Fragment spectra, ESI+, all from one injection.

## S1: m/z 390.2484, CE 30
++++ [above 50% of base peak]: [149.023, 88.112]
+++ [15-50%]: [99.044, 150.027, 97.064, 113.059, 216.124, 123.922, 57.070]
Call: Ion formula probably C19H36NO7+. This scan alone may not settle the call. Confidence 0.77. Retention time: 250 s.
Peaks:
- 57.070: C4H9+
- 88.112: C5H14N+
- 97.064: C6H9O+
- 99.044: C5H7O2+
- 113.059: C6H9O2+
- 149.023: C8H5O3+

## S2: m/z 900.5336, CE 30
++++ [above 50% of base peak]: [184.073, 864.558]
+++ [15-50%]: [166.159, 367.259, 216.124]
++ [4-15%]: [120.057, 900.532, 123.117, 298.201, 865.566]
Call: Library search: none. No confident formula. Neutral losses: HCl to 864.558. Low-mass fragments fit 166.159 C11H20N+, 123.117 C9H15+. Retention time: 248 s.

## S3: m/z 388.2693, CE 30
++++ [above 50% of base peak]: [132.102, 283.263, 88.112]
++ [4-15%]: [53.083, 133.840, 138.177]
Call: Ion formula probably C20H38NO6+. Another ion of the same compound would help confirm this. Confidence 0.76. The spectrum may be mixed. Retention time: 249 s.
Peaks:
- 88.112: C5H14N+
- 132.102: C6H14NO2+
- 283.263: C18H35O2+

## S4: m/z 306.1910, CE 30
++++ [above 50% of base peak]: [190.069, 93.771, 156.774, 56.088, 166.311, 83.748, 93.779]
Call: Ion formula probably C14H28NO6+. This scan alone may not settle the call. Some main peaks are unassigned, so the spectrum may be mixed. Retention time: 251 s.

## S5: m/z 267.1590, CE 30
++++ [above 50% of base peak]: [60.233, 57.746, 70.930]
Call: Ion formula probably C15H23O4+. This scan alone may not settle the call. Some main peaks are unassigned, so the spectrum may be mixed. The spectrum may be mixed. Retention time: 250 s.

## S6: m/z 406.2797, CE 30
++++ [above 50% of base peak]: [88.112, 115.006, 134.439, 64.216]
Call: Ion formula probably C20H40NO7+. This scan alone may not settle the call. Some main peaks are unassigned, so the spectrum may be mixed. The spectrum may be mixed. Retention time: 252 s.

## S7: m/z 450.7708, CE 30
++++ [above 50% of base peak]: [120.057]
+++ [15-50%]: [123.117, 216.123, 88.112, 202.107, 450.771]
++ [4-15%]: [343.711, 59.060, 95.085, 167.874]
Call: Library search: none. No confident formula. Low-mass fragments fit 123.117 C9H15+, 95.085 C7H11+, 88.112 C5H14N+, 59.060 C2H7N2+. The spectrum may be mixed. Retention time: 251 s.

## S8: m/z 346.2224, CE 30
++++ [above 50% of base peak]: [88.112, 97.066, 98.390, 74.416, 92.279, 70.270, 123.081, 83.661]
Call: Ion formula probably C17H32NO6+. This scan alone may not settle the call. Some main peaks are unassigned, so the spectrum may be mixed. Retention time: 251 s.

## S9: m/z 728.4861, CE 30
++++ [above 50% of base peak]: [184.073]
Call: A weak lead: PS O-33:4, C39H70NO9P, [M+H]+. This scan alone may not settle the call. Confidence 0.66. Retention time: 251 s.
Peaks:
- 184.073: C5H15NO4P+

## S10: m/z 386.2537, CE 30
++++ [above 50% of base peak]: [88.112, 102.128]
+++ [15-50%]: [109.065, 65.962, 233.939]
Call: Ion formula probably C20H36NO6+. Another ion of the same compound would help confirm this. Confidence 0.79. The spectrum may be mixed. Retention time: 247 s.
Peaks:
- 88.112: C5H14N+
- 102.128: C6H16N+
- 109.065: C7H9O+

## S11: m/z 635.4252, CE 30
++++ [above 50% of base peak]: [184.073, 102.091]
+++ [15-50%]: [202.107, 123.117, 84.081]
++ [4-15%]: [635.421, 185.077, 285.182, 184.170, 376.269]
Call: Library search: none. No confident formula. Low-mass fragments fit 123.117 C9H15+, 102.091 C5H12NO+, 84.081 C5H10N+. Possible markers: 84.081 (lysine or pipecolate immonium). The spectrum may be mixed. Retention time: 247 s.

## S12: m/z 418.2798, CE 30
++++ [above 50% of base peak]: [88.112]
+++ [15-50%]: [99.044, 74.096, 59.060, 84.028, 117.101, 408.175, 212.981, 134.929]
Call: The ion is C21H40NO7+. This scan alone may not settle the call. The spectrum may be mixed. Retention time: 252 s.

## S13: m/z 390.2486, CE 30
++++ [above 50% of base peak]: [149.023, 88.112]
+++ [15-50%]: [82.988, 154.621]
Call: Ion formula probably C19H36NO7+. This scan alone may not settle the call. Confidence 0.77. Retention time: 248 s.
Peaks:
- 88.112: C5H14N+
- 149.023: C8H5O3+

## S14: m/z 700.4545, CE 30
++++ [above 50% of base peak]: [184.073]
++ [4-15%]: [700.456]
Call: Probably PS 31:2, C37H68NO10P, as [M+H-H2O]+. This scan alone may not settle the call. Confidence 0.77. Retention time: 248 s.
Peaks:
- 184.073: C5H15NO4P+
- 700.456: C37H67NO9P+ precursor

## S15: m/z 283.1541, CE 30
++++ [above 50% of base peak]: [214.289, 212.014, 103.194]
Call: Ion formula probably C15H23O5+. Another ion of the same compound would help confirm this. Some main peaks are unassigned, so the spectrum may be mixed. The spectrum may be mixed. Retention time: 250 s.

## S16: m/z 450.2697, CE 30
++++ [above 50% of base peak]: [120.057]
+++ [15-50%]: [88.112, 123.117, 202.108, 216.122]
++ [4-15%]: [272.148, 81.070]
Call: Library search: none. No confident formula. Low-mass fragments fit 123.117 C9H15+, 88.112 C5H14N+, 81.070 C6H9+. The spectrum may be mixed. Retention time: 250 s.

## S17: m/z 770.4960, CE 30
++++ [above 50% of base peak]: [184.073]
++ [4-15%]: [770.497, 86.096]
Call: A weak lead: PS 35:4, C41H72NO10P, [M+H]+. Confidence 0.62. Retention time: 252 s.
Peaks:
- 86.096: C5H12N+
- 184.073: C5H15NO4P+
- 770.497: C41H73NO10P+ precursor

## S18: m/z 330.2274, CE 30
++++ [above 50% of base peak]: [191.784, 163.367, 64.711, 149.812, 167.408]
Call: Ion formula probably C17H32NO5+. This scan alone may not settle the call. Some main peaks are unassigned, so the spectrum may be mixed. The spectrum may be mixed. Retention time: 250 s.

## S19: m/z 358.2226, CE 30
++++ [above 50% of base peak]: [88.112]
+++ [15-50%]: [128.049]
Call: Ion formula probably C18H32NO6+. Another ion of the same compound would help confirm this. Confidence 0.84. The spectrum may be mixed. Retention time: 249 s.
Peaks:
- 88.112: C5H14N+
- 128.049: C9H6N+

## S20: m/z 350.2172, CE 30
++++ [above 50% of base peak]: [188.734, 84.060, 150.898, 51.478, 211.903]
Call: Ion formula probably C16H32NO7+. Another ion of the same compound would help confirm this. Some main peaks are unassigned, so the spectrum may be mixed. Retention time: 252 s.

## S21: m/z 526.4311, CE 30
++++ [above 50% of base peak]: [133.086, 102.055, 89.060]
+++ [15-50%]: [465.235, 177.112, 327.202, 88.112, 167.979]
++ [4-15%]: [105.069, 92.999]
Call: Ion formula probably C27H60NO8+. Confidence 0.54. The spectrum may be mixed. Retention time: 248 s.

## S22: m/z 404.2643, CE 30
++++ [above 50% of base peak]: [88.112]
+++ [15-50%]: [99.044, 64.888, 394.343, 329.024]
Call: Ion formula probably C20H38NO7+. This scan alone may not settle the call. Confidence 0.87. Retention time: 248 s.
Peaks:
- 88.112: C5H14N+
- 99.044: C5H7O2+

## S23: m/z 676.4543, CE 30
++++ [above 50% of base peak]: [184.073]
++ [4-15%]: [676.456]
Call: Ion C35H67NO9P+, likely [M+H]+ of C35H66NO9P; structure open. Confidence 0.87. Retention time: 249 s.
Peaks:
- 184.073: C5H15NO4P+
- 676.456: C35H67NO9P+ precursor

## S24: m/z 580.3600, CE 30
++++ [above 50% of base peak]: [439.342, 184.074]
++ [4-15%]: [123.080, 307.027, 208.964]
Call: The ion is C28H55NO9P+. This scan alone may not settle the call. Confidence 0.94. Retention time: 251 s.
Peaks:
- 123.080: C8H11O+
- 439.342: C26H47O5+

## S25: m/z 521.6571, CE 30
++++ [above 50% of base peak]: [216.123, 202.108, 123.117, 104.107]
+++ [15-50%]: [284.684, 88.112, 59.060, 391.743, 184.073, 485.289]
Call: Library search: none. No confident formula. Low-mass fragments fit 123.117 C9H15+, 104.107 C5H14NO+, 88.112 C5H14N+, 59.060 C2H7N2+. Possible markers: 104.107 (choline). The spectrum may be mixed. Retention time: 250 s.

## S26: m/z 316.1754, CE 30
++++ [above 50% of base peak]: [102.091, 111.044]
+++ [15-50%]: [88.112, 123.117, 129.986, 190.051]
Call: Ion formula probably C15H26NO6+. Confidence 0.69. The spectrum may be mixed. Retention time: 247 s.
Peaks:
- 88.112: C5H14N+
- 102.091: C5H12NO+
- 111.044: C6H7O2+
- 123.117: C9H15+

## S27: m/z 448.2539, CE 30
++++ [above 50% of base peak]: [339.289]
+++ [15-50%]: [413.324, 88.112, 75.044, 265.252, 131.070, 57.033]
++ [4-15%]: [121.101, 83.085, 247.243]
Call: Ion formula probably C21H38NO9+. This spectrum alone may not be enough to confirm it. Confidence 0.73. The spectrum may be mixed. Retention time: 247 s.
Peaks:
- 57.033: C3H5O+
- 75.044: C3H7O2+
- 83.085: C6H11+
- 121.101: C9H13+
- 131.070: C6H11O3+
- 265.252: C18H33O+

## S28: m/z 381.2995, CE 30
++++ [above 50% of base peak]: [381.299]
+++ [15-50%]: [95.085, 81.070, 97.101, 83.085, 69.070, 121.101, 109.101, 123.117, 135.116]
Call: Ion formula probably C23H41O4+. The spectrum may be mixed. Retention time: 248 s.
Peaks:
- 69.070: C5H9+
- 81.070: C6H9+
- 83.085: C6H11+
- 95.085: C7H11+
- 97.101: C7H13+
- 109.101: C8H13+
- 121.101: C9H13+
- 123.117: C9H15+
- 135.116: C10H15+
- 381.299: C23H41O4+ precursor

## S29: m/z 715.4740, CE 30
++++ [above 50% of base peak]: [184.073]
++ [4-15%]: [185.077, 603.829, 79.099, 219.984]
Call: Probably PS 32:2, C38H70NO10P, as [M+H-H2O]+. What was isolated is the M+1 isotope of that ion. Confidence 0.70. Retention time: 248 s.

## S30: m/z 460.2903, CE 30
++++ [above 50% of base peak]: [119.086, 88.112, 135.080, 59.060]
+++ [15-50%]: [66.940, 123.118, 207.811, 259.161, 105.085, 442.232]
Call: Ion formula probably C23H42NO8+. This spectrum alone may not be enough to confirm it. The spectrum may be mixed. Retention time: 252 s.

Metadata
Organism: Caenorhabditis elegans
Mass spectrometer: Thermo Orbitrap ID-X Tribrid
Time: day 1 adult
Material: whole worms (day 1 adults)
Medium: NGM plates with OP50, 51 mM NaCl
Genotype: osm-8(dr170) mutant
Method: positive mode lipidomics, C18
Sample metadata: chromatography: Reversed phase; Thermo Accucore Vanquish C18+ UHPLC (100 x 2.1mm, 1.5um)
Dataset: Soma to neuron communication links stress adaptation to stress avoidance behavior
